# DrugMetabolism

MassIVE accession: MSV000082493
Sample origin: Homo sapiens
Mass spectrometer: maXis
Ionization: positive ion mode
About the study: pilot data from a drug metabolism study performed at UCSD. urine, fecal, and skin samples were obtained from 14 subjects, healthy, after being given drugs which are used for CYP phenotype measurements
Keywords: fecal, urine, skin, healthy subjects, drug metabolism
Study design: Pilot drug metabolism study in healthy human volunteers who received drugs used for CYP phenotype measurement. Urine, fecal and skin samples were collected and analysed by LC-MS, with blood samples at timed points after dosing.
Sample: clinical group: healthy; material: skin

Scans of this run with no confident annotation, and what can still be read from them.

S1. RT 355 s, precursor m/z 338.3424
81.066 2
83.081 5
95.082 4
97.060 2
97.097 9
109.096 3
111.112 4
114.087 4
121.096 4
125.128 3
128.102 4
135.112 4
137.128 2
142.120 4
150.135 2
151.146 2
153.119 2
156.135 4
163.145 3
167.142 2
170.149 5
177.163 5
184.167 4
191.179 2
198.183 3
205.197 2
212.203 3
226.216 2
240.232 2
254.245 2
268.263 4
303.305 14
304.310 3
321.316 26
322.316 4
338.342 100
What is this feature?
The ion is C22H44NO+. A better scan would help confirm this.

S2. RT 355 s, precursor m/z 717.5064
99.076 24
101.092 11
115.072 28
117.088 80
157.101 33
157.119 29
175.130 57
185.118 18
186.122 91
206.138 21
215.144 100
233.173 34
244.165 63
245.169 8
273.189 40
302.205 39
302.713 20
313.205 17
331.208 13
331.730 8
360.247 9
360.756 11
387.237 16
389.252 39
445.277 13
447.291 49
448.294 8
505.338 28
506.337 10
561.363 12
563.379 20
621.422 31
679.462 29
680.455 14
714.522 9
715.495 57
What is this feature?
By mass alone: 157.101 C12H13+. No confident formula. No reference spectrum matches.

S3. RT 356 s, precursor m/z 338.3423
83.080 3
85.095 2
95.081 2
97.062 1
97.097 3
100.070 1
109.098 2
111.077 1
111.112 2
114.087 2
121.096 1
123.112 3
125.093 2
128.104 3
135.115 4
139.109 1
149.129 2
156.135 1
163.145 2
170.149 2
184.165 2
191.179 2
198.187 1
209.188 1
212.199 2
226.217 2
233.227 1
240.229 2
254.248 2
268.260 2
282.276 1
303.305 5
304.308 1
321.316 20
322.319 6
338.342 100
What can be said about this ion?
Ion C22H44NO+, likely [M+H]+ of C22H43NO; structure open. A better scan would help confirm this. (p = 0.93).
Peaks: 135.115: C10H15+; 209.188: C14H25O+; 212.199: C13H26NO+; 226.217: C14H28NO+; 240.229: C15H30NO+ (C7H14 lost); 254.248: C16H32NO+ (C6H12 lost); 268.260: C17H34NO+ (C5H10 lost); 282.276: C18H36NO+ (C4H8 lost); 303.305: C22H39+ (H2O + NH3 lost); 321.316: C22H41O+ (NH3 lost); 338.342: C22H44NO+ (precursor)

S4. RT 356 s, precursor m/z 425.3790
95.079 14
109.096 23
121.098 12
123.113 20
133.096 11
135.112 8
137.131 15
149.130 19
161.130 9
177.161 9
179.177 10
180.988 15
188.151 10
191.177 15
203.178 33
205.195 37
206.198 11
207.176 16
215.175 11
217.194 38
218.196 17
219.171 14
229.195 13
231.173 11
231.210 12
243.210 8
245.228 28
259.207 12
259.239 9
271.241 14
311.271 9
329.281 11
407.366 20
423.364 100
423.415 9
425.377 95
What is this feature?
The ion is C30H49O+. (p = 1.00).
Peaks: 137.131: C10H17+; 149.130: C11H17+; 179.177: C13H23+; 191.177: C14H23+; 203.178: C15H23+; 205.195: C15H25+; 217.194: C16H25+; 219.171: C15H23O+; 229.195: C17H25+; 231.173: C16H23O+; 231.210: C17H27+; 243.210: C18H27+; 245.228: C18H29+; 259.207: C18H27O+; 259.239: C19H31+; 271.241: C20H31+; 311.271: C23H35+; 329.281: C23H37O+ (C7H12 lost); 407.366: C30H47+ (H2O lost); 425.377: C30H49O+ (precursor)

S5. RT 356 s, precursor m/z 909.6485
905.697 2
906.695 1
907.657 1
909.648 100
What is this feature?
Tentative composition C46H94NaO15+. Another ion of the same compound would help confirm this.

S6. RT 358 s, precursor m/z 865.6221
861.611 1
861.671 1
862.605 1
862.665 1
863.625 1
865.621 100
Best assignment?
Tentative composition C44H90NaO14+. Another ion of the same compound would help confirm this.

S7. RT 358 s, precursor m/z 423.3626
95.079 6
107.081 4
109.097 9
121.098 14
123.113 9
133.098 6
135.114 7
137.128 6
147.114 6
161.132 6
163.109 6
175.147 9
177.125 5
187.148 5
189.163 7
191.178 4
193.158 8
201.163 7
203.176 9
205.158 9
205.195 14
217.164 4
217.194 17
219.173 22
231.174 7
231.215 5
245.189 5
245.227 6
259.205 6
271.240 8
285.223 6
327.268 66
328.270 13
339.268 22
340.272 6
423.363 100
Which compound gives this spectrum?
Ion C30H47O+, likely [M+H]+ of C30H46O; structure open. (p = 0.85).
Peaks: 147.114: C11H15+; 161.132: C12H17+; 175.147: C13H19+; 177.125: C12H17O+; 187.148: C14H19+; 189.163: C14H21+; 191.178: C14H23+; 193.158: C13H21O+; 201.163: C15H21+; 203.176: C15H23+; 205.158: C14H21O+; 205.195: C15H25+; 217.194: C16H25+; 219.173: C15H23O+; 231.174: C16H23O+; 245.189: C17H25O+; 245.227: C18H29+; 259.205: C18H27O+; 271.240: C20H31+; 285.223: C20H29O+; 327.268: C23H35O+ (C7H12 lost); 339.268: C24H35O+ (C6H12 lost); 423.363: C30H47O+ (precursor)

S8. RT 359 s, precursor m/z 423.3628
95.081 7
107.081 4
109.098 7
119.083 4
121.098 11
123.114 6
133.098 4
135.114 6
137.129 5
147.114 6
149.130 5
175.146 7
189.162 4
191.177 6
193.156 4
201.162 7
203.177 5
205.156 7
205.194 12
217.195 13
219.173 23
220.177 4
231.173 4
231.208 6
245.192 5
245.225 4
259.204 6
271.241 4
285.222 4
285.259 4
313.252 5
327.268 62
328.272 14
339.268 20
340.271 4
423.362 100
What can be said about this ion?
Ion C30H47O+, likely [M+H]+ of C30H46O; structure open. (p = 0.85).
Peaks: 175.146: C13H19+; 189.162: C14H21+; 191.177: C14H23+; 193.156: C13H21O+; 201.162: C15H21+; 203.177: C15H23+; 205.156: C14H21O+; 205.194: C15H25+; 217.195: C16H25+; 219.173: C15H23O+; 231.173: C16H23O+; 231.208: C17H27+; 245.225: C18H29+; 259.204: C18H27O+; 271.241: C20H31+; 285.222: C20H29O+; 285.259: C21H33+; 313.252: C22H33O+; 327.268: C23H35O+ (C7H12 lost); 339.268: C24H35O+ (C6H12 lost); 423.362: C30H47O+ (precursor)

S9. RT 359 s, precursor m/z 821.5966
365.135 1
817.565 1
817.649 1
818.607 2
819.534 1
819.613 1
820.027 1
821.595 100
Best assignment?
Tentative composition C42H86NaO13+. Another ion of the same compound would help confirm this.

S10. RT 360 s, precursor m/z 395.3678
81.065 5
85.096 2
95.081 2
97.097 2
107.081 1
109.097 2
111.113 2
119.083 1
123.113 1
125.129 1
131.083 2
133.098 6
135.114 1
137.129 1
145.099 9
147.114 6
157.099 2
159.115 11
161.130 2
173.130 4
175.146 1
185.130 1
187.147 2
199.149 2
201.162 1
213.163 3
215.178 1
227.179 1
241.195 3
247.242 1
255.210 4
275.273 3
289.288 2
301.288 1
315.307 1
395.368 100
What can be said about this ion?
Tentative composition C29H47+. (p = 0.88).
Ranked candidates: 0.19 Ikshusterol, CCC(CCC(C)C1CCC2C3C(O)C=C4CC(O)CCC4(C)C3CCC12C)C(C)C as [M+H-2H2O]+; 0.04 Stigmast-4-ene-3,6-diol, CCC(CCC(C)C1CCC2C3CC(O)C4=CC(O)CCC4(C)C3CCC12C)C(C)C as [M+H-2H2O]+; 0.04 CCC(CCC(C)C1CCC2C3C=CC4=CC=CCC4(C)C3CCC12C)C(C)C as [M+H]+; 0.73 other
Peaks: 157.099: C12H13+; 159.115: C12H15+; 161.130: C12H17+; 173.130: C13H17+; 175.146: C13H19+; 185.130: C14H17+; 187.147: C14H19+; 199.149: C15H19+; 201.162: C15H21+; 213.163: C16H21+; 215.178: C16H23+; 227.179: C17H23+; 241.195: C18H25+; 247.242: C18H31+; 255.210: C19H27+; 275.273: C20H35+; 289.288: C21H37+; 301.288: C22H37+ (C7H10 lost); 315.307: C23H39+ (C6H8 lost); 395.368: C29H47+ (precursor)

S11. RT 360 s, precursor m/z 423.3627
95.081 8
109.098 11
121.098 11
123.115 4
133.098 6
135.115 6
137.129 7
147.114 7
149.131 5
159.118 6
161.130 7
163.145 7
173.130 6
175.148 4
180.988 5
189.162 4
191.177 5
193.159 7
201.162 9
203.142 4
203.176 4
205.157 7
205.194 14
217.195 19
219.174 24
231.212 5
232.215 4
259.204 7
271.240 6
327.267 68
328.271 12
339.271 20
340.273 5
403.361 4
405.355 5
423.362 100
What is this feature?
Ion C30H47O+, likely [M+H]+ of C30H46O; structure open. (p = 0.84).
Peaks: 123.115: C9H15+; 135.115: C10H15+; 149.131: C11H17+; 161.130: C12H17+; 173.130: C13H17+; 175.148: C13H19+; 189.162: C14H21+; 191.177: C14H23+; 193.159: C13H21O+; 201.162: C15H21+; 203.142: C14H19O+; 203.176: C15H23+; 205.157: C14H21O+; 205.194: C15H25+; 217.195: C16H25+; 219.174: C15H23O+; 231.212: C17H27+; 259.204: C18H27O+; 271.240: C20H31+; 327.267: C23H35O+ (C7H12 lost); 423.362: C30H47O+ (precursor)

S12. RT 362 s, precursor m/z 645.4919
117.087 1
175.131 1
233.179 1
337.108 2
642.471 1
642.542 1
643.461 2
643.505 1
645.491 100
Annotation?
The ion is C34H70NaO9+. Another ion of the same compound would help confirm this.

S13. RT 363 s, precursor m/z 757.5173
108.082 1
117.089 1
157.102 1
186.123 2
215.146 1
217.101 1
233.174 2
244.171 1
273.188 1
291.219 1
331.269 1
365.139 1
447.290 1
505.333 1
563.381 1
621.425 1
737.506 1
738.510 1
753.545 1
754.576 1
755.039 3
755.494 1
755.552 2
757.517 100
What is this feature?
Neutral losses: HF to 737.506. By mass alone: 108.082 C7H10N+. No confident formula. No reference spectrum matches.

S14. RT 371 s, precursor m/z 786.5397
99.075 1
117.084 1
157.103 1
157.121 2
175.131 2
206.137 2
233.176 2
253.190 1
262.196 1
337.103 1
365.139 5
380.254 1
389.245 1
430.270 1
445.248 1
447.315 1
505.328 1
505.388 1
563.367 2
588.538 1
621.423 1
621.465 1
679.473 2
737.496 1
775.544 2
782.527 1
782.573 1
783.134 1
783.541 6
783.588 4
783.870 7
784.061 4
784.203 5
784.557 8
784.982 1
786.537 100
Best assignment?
Tentative composition C46H77NO7P+. Another ion of the same compound would help confirm this.

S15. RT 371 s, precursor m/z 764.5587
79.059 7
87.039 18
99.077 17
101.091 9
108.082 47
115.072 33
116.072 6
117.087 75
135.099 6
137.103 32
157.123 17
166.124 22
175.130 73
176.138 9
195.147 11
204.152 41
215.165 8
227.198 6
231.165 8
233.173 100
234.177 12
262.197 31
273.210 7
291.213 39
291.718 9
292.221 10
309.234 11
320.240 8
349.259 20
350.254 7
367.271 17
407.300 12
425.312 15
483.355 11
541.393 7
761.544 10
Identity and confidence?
A weak lead: HexCer 36:2;O3, C42H79NO9, [M+Na]+. Another ion of the same compound would help confirm this. (p = 0.60).
Peaks: 108.082: C7H10N+; 157.123: C9H17O2+; 175.130: C9H19O3+; 215.165: C12H23O3+; 227.198: C14H27O2+; 233.173: C12H25O4+; 291.213: C15H31O5+; 292.221: C16H31NNaO2+; 320.240: C16H34NO5+; 349.259: C18H37O6+; 350.254: C17H36NO6+; 407.300: C21H43O7+

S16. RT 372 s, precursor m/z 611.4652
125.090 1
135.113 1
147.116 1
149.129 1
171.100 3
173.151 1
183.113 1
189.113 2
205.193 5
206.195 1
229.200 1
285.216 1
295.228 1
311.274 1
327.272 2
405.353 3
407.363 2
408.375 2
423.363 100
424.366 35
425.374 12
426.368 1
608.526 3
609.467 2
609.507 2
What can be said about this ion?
Ion C39H63O5+, likely [M+H]+ of C39H62O5; structure open. (p = 0.88).
Peaks: 205.193: C15H25+; 423.363: C30H47O+; 425.374: C30H49O+
